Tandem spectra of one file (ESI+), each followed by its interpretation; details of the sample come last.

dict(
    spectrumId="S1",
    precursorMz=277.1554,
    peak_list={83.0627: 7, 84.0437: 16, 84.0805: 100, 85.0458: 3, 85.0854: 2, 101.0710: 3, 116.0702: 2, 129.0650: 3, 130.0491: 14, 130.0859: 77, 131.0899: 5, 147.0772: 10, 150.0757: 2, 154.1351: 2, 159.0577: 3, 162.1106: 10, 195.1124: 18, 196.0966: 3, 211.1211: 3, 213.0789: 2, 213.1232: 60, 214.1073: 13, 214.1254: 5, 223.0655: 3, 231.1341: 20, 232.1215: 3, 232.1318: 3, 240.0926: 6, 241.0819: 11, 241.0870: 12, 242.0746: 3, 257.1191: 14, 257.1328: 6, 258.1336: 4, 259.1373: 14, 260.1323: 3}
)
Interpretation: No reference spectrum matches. Formula candidates: C15H21N2O3+ (54% of fragment height). Top candidate: [M+H]+ of C15H20N2O3. If C15H21N2O3+: fragment formulas: 130.0859 C6H12NO2+, 84.0805 C5H10N+. RT = 0.8 min

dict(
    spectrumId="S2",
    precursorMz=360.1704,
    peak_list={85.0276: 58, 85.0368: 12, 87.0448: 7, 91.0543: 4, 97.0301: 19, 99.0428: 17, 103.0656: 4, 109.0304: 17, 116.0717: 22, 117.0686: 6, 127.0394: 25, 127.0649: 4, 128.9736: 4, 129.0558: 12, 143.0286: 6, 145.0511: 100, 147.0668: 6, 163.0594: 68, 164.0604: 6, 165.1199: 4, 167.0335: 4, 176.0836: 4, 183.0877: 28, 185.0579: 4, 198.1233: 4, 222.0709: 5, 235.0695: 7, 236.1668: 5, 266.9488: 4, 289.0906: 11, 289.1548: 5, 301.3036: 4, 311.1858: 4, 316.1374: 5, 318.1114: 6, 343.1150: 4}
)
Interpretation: Tentative composition C16H26NO8+. The call may need more than this one scan. RT = 0.8 min

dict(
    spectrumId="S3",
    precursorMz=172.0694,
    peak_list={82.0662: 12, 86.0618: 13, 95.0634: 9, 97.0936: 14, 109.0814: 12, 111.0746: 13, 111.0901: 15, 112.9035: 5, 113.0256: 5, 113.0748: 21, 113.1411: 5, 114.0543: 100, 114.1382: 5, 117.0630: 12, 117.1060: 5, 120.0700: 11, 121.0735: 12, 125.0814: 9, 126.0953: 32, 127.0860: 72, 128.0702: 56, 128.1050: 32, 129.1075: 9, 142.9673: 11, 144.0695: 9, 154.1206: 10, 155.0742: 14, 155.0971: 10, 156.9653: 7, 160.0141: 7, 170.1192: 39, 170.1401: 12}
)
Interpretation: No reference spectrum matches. Formula: undetermined. RT = 1.0 min
